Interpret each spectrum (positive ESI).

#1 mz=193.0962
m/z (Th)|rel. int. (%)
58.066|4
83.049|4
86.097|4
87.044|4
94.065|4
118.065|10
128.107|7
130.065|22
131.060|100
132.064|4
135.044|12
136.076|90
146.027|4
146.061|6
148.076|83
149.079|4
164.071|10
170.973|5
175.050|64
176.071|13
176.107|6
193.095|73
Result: Losses from the precursor: NH3 to 176.071, CH3NO to 148.076, C2H5NO2 to 118.065. Formula candidates: C10H13N2O2+, score 0.83. If right, neutral C10H12N2O2, [M+H]+. Assuming C10H13N2O2+: fragment formulas: 176.071 C10H10NO2+, 164.071 C9H10NO2+, 148.076 C9H10NO+, 146.061 C9H8NO+, 136.076 C8H10NO+, 135.044 C8H7O2+, 131.060 C8H7N2+, 130.065 C9H8N+, 118.065 C8H8N+, 94.065 C6H8N+, 87.044 C4H7O2+, 58.066 C3H8N+. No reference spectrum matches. Observed at 0.6 min.

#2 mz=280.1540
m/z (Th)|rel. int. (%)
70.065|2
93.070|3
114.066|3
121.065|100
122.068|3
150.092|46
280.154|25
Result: Best ion formula, uncertain: C15H22NO4+. This spectrum alone may not be enough to confirm it. Estimated probability 0.73. Observed at 1.5 min.
Peak formulas, by exact mass: 280.154 = precursor; 150.092 = C9H12NO+; 121.065 = C8H9O+

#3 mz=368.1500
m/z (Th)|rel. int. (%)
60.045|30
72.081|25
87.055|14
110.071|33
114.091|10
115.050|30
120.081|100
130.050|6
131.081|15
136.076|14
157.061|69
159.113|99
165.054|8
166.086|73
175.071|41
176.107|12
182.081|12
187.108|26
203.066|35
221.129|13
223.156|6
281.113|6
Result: Small ions: 157.061 C6H9N2O3+, 131.081 C5H11N2O2+, 130.050 C5H8NO3+, 120.081 C8H10N+, 115.050 C4H7N2O2+, 87.055 C3H7N2O+, 72.081 C4H10N+, 60.045 C2H6NO+. Possible markers: 120.081 (phenylalanine immonium). No confident formula. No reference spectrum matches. Observed at 1.2 min.

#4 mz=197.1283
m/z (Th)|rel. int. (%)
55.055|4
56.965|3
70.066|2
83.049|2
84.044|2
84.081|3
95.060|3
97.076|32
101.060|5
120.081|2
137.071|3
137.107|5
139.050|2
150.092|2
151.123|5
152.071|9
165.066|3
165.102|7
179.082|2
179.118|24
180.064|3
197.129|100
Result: The ion is C10H17N2O2+. This scan alone may not settle the call. Estimated probability 0.98. Observed at 0.7 min.
Peak formulas, by exact mass: 197.129 = precursor; 179.118 = C10H15N2O+ (H2O lost); 165.102 = C9H13N2O+ (CH4O lost); 152.071 = C8H10NO2+ (C2H7N lost); 151.123 = C9H15N2+ (CH2O2 lost); 150.092 = C9H12NO+ (CH5NO lost); 139.050 = C6H7N2O2+ (C4H10 lost); 137.107 = C8H13N2+ (C2H4O2 lost); 137.071 = C7H9N2O+ (C3H8O lost); 120.081 = C8H10N+ (C2H7NO2 lost); 101.060 = C5H9O2+ (C5H8N2 lost); 97.076 = C5H9N2+; 95.060 = C5H7N2+; 84.081 = C5H10N+; 84.044 = C4H6NO+; 83.049 = C5H7O+; 70.066 = C4H8N+; 55.055 = C4H7+

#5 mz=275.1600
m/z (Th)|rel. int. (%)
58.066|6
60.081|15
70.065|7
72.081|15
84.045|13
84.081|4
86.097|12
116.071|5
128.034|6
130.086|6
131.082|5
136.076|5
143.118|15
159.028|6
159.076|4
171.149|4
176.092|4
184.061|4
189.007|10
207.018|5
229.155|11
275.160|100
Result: C12H23N2O5+; most likely C12H22N2O5 as [M+H]+. No structure assigned. Class: Carboxylic acids and derivatives. Estimated probability 0.82. Observed at 0.4 min.
Peak formulas, by exact mass: 275.160 = precursor; 229.155 = C11H21N2O3+ (CH2O2 lost); 176.092 = C7H14NO4+ (C5H9NO lost); 171.149 = C9H19N2O+; 159.076 = C6H11N2O3+; 159.028 = C6H7O5+; 143.118 = C7H15N2O+; 136.076 = C8H10NO+; 131.082 = C5H11N2O2+; 130.086 = C6H12NO2+; 128.034 = C5H6NO3+; 116.071 = C5H10NO2+; 86.097 = C5H12N+; 84.081 = C5H10N+; 84.045 = C4H6NO+; 72.081 = C4H10N+; 70.065 = C4H8N+; 60.081 = C3H10N+; 58.066 = C3H8N+

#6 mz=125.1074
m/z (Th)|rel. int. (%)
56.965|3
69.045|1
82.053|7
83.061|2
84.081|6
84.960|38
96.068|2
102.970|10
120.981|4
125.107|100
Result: Best ion formula, uncertain: C7H13N2+. Another ion of the same compound would help confirm this. Observed at 0.5 min.

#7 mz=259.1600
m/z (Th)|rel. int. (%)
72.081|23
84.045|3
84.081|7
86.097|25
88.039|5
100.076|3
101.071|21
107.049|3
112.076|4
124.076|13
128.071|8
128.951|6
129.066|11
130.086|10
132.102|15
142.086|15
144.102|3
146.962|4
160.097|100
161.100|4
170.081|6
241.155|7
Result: Small ions: 101.071 C4H9N2O+, 86.097 C5H12N+, 84.081 C5H10N+, 72.081 C4H10N+. Possible markers: 86.097 (leucine or isoleucine immonium). No confident formula. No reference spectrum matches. Observed at 0.8 min.

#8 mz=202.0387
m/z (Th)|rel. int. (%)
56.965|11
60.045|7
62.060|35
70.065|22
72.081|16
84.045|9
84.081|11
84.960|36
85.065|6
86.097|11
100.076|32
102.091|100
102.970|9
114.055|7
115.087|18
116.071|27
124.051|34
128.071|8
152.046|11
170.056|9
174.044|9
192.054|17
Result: Reads as calcium adduct ion (CaC6H12NO4+). This scan alone may not settle the call. Estimated probability 0.75. Observed at 0.3 min.

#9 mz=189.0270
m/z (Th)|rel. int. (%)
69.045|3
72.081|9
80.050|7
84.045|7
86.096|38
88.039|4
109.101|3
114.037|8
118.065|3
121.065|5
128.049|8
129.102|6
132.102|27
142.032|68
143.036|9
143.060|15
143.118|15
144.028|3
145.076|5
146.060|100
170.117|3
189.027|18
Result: The ion is C7H6N2NaO3+. Another ion of the same compound would help confirm this. Much of the strong signal is not assigned to this ion. Observed at 0.7 min.

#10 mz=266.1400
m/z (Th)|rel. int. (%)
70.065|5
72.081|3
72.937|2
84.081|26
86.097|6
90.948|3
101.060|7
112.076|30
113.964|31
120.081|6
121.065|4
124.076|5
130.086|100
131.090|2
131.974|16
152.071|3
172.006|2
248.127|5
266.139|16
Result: Best ion formula, uncertain: C14H20NO4+. This spectrum alone may not be enough to confirm it. Estimated probability 0.56. Observed at 1.3 min.
Peak formulas, by exact mass: 266.139 = precursor; 248.127 = C14H18NO3+ (H2O lost); 130.086 = C6H12NO2+; 124.076 = C7H10NO+; 121.065 = C8H9O+; 120.081 = C8H10N+; 112.076 = C6H10NO+; 101.060 = C5H9O2+; 86.097 = C5H12N+; 84.081 = C5H10N+; 70.065 = C4H8N+

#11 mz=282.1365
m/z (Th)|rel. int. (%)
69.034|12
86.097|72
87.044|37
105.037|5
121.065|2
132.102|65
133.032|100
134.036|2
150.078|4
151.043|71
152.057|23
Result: Small ions: 132.102 C6H14NO2+, 87.044 C4H7O2+, 86.097 C5H12N+, 69.034 C4H5O+. Possible markers: 86.097 (leucine or isoleucine immonium). Formula candidates: C11H24NO5S+, score 0.31. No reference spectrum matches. Observed at 0.4 min.

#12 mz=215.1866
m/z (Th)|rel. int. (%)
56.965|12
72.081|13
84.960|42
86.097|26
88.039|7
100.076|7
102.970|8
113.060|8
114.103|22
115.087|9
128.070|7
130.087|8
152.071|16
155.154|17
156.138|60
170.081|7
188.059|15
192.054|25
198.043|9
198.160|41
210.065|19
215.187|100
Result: C10H23N4O+; most likely C10H22N4O as [M+H]+. No structure assigned. Estimated probability 0.81. Observed at 1.0 min.
Peak formulas, by exact mass: 215.187 = precursor; 198.160 = C10H20N3O+ (NH3 lost); 156.138 = C9H18NO+ (CH5N3 lost); 155.154 = C9H19N2+ (CH4N2O lost); 115.087 = C5H11N2O+; 114.103 = C5H12N3+; 100.076 = C5H10NO+; 86.097 = C5H12N+; 72.081 = C4H10N+

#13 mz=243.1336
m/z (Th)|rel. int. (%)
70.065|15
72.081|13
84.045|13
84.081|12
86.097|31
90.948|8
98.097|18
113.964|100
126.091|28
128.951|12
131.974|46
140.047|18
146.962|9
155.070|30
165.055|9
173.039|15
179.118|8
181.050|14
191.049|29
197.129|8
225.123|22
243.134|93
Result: Best ion formula, uncertain: C11H19N2O4+. Observed at 1.2 min.

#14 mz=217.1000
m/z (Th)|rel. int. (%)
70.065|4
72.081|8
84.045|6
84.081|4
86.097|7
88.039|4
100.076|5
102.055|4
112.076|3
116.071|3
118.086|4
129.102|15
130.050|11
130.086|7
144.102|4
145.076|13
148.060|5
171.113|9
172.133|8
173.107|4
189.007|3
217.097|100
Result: Small ions: 144.102 C7H14NO2+, 118.086 C5H12NO2+, 116.071 C5H10NO2+, 102.055 C4H8NO2+, 88.039 C3H6NO2+, 86.097 C5H12N+, 84.081 C5H10N+, 84.045 C4H6NO+, 72.081 C4H10N+, 70.065 C4H8N+. Possible markers: 86.097 (leucine or isoleucine immonium), 84.081 (lysine or pipecolate immonium), 84.045 (glutamate or glutamine fragment). No confident formula. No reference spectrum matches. Observed at 0.7 min.

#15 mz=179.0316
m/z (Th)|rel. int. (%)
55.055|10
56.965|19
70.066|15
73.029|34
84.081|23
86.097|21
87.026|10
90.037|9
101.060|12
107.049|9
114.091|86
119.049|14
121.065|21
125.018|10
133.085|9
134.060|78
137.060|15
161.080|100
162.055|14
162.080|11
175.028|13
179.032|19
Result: Small ions: 107.049 C7H7O+, 73.029 C3H5O2+, 55.055 C4H7+. No confident formula. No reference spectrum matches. Observed at 0.6 min.

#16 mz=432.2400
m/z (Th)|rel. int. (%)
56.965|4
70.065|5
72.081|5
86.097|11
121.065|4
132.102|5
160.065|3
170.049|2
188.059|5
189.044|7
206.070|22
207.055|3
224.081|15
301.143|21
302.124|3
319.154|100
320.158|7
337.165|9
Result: Small ions: 86.097 C5H12N+, 72.081 C4H10N+. No confident formula. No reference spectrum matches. Observed at 0.4 min.

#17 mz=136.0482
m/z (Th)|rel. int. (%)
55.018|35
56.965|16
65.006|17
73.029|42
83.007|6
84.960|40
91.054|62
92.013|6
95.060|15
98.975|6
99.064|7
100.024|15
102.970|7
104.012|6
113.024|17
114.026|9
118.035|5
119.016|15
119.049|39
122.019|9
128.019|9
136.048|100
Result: Small ions: 73.029 C3H5O2+, 55.018 C3H3O+. No confident formula. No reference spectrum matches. Observed at 0.3 min.

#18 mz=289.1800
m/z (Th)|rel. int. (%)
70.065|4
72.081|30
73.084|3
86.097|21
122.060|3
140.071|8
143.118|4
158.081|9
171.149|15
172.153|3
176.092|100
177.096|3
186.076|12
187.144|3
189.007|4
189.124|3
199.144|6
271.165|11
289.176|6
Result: Small ions: 86.097 C5H12N+, 72.081 C4H10N+. Possible markers: 86.097 (leucine or isoleucine immonium). No confident formula. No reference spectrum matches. Observed at 0.5 min.

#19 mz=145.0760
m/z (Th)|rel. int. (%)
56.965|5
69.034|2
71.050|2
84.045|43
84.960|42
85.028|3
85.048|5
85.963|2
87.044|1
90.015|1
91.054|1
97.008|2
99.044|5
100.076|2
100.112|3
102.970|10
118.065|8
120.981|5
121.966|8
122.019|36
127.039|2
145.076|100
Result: Best ion formula, uncertain: C9H9N2+. This spectrum alone may not be enough to confirm it. Much of the strong signal is not assigned to this ion. Observed at 1.2 min.

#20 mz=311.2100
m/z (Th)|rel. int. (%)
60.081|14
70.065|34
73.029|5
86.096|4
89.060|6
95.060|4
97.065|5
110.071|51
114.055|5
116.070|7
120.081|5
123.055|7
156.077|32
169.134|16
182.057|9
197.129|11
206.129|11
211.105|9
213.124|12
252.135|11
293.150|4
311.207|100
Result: Small ions: 120.081 C8H10N+, 95.060 C5H7N2+, 89.060 C4H9O2+, 86.096 C5H12N+, 73.029 C3H5O2+, 70.065 C4H8N+, 60.081 C3H10N+. Possible markers: 70.065 (proline immonium). No confident formula. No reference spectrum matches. Observed at 0.9 min.

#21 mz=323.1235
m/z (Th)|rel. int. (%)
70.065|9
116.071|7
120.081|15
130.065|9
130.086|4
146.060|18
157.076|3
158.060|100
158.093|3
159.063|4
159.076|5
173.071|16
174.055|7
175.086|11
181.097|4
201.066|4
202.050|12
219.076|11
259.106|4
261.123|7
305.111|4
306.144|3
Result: Best ion formula, uncertain: C15H19N2O6+. Estimated probability 0.75. Observed at 0.8 min.
Peak formulas, by exact mass: 261.123 = C14H17N2O3+ (CH2O3 lost); 219.076 = C11H11N2O3+; 202.050 = C11H8NO3+; 201.066 = C11H9N2O2+; 175.086 = C10H11N2O+; 174.055 = C10H8NO2+; 173.071 = C10H9N2O+; 159.076 = C6H11N2O3+; 158.060 = C10H8NO+; 146.060 = C9H8NO+; 130.065 = C9H8N+; 120.081 = C8H10N+; 116.071 = C5H10NO2+; 70.065 = C4H8N+

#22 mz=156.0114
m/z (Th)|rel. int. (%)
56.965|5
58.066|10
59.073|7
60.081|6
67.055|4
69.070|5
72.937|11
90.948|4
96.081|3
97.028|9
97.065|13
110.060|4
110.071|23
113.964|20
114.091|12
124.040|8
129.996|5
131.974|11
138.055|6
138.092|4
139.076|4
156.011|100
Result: Losses from the precursor: C3H6 to 113.964. Small ions: 124.040 C6H6NO2+. No confident formula. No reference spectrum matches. Observed at 0.7 min.

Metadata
Source given for the study: environmental samples
Acquired on: Q Exactive
Study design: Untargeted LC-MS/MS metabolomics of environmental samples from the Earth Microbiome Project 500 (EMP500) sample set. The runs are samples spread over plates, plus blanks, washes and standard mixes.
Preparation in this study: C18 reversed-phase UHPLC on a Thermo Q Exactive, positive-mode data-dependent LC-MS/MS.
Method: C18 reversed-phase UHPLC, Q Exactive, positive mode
Data set: EMP 500 Metabolomics
Keywords: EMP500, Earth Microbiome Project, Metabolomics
